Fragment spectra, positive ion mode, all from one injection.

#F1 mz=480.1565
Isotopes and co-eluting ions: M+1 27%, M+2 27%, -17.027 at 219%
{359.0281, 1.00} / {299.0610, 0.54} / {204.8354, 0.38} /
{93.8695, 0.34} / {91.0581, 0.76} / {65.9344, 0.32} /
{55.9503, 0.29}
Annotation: Reads as siloxane background ion. A better scan would help confirm this. tR 74 s.

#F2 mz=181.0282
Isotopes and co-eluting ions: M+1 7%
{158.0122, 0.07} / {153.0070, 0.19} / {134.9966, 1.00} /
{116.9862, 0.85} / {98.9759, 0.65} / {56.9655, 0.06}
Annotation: Likely calcium adduct ion: CaC6H9N2O2+. tR 75 s.

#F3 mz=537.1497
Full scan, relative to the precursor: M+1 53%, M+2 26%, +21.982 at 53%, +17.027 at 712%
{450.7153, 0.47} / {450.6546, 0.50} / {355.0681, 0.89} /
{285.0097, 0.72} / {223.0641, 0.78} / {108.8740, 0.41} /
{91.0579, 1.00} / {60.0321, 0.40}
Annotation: Reads as siloxane background ion. tR 75 s.

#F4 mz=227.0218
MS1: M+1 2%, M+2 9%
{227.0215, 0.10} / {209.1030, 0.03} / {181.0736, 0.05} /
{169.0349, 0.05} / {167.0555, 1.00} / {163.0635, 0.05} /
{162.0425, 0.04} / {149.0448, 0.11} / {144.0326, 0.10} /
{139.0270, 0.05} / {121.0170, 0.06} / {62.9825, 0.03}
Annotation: Reads as siloxane background ion. tR 76 s.

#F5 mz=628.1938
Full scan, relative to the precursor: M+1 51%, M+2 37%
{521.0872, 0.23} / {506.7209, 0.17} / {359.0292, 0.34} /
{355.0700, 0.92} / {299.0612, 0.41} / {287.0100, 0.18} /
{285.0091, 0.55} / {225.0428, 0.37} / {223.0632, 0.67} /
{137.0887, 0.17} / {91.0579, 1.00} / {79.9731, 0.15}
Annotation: Reads as siloxane background ion. tR 76 s.

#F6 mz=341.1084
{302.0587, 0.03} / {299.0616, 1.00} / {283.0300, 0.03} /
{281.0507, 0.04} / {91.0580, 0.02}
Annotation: Reads as siloxane background ion. tR 77 s.

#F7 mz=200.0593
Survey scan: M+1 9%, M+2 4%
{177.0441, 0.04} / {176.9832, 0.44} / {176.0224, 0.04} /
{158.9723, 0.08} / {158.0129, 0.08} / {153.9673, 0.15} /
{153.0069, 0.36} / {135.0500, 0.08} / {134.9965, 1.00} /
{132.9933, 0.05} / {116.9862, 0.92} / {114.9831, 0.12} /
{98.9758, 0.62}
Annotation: Likely calcium adduct ion: CaC8H13N2Na+. tR 77 s.

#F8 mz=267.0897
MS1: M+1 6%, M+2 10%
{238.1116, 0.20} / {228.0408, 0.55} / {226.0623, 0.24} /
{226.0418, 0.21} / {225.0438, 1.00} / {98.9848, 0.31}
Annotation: Reads as siloxane background ion. tR 77 s.

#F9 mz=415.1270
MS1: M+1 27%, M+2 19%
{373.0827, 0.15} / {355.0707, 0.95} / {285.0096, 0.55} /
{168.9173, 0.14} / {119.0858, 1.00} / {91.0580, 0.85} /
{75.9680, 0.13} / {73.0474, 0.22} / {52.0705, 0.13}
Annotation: Reads as siloxane background ion. tR 77 s.

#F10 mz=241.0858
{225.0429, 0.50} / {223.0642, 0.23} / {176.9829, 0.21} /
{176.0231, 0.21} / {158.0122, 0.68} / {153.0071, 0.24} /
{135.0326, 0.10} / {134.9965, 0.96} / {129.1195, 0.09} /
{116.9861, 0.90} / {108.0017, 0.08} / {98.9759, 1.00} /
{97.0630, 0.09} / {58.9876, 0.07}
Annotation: Likely calcium adduct ion: CaC9H17N2O3+. The spectrum may be mixed. tR 78 s.

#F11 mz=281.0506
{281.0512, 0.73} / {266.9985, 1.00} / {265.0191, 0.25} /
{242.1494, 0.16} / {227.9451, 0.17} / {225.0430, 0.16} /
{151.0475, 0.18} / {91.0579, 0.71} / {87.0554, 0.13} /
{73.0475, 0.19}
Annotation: Reads as siloxane background ion. tR 78 s.

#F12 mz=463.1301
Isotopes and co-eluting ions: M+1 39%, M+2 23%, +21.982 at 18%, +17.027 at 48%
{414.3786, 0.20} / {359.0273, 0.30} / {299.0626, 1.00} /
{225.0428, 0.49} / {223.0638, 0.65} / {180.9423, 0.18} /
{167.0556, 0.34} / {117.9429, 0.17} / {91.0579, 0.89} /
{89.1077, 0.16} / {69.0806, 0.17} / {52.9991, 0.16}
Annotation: Best ion formula, uncertain: C23H22F3N2O3S+. tR 78 s.
Fragment ions: 91.0579 C4H11S+ | 89.1077 C4H13N2+

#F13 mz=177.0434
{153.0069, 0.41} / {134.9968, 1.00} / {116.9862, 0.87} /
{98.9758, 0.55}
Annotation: Likely calcium adduct ion: CaC5H13O4+. The spectrum may be mixed. tR 79 s.

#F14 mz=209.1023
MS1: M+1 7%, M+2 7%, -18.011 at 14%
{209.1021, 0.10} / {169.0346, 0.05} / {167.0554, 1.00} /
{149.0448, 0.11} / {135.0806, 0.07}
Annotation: Best ion formula, uncertain: C8H17O6+. tR 79 s.
Fragment ions: 209.1021 C8H17O6+ precursor | 167.0554 C5H11O6+ | 149.0448 C5H9O5+
Possible structures for C8H16O6 [M+H]+ (probability): 0.19 propan-2-yl (2S,3R,4R)-2,3,4,5-tetrahydroxypentanoate, CC(C)OC(=O)C(O)C(O)C(O)CO | 0.81 not listed

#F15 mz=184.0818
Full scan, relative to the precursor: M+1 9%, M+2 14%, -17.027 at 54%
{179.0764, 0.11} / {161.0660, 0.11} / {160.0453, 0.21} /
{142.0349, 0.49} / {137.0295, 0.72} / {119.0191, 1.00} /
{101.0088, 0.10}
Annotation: Likely magnesium adduct ion: MgC7H14NO3+. tR 80 s.

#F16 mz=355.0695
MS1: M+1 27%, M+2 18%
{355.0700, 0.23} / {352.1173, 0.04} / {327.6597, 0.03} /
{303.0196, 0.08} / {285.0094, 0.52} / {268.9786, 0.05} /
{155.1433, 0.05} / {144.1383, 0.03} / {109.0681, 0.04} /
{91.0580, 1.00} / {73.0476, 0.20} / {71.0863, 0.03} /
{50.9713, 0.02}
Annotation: Reads as siloxane background ion. tR 81 s.

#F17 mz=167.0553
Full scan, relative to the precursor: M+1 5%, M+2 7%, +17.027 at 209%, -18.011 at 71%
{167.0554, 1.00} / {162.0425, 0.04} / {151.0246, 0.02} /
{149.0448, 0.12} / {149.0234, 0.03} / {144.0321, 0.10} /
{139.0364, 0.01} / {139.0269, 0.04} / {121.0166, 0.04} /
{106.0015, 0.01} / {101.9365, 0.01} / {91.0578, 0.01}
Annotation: [M+H]+ of C5H10O6; best candidate, uncertain: Xylonic acid, O=C(O)C(O)C(O)C(O)CO. tR 81 s.

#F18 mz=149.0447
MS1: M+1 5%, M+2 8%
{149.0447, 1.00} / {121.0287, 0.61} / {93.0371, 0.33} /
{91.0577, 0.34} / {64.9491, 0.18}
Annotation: Ion formula C5H9O5+; adduct and structure open. This ion alone may not settle the call. tR 81 s.

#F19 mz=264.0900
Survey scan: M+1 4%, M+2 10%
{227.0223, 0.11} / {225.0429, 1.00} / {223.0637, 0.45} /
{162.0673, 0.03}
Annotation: Reads as siloxane background ion. tR 81 s.

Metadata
Source: Homo sapiens
Mass spectrometer: Thermo Scientific Q Exactive Orbitrap
Time: run-in start (before transplantation)
Clinical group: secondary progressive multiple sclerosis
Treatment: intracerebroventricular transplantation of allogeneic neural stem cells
Method: lipidomics positive mode
Material: cerebrospinal fluid
Sample: time group: START
Project: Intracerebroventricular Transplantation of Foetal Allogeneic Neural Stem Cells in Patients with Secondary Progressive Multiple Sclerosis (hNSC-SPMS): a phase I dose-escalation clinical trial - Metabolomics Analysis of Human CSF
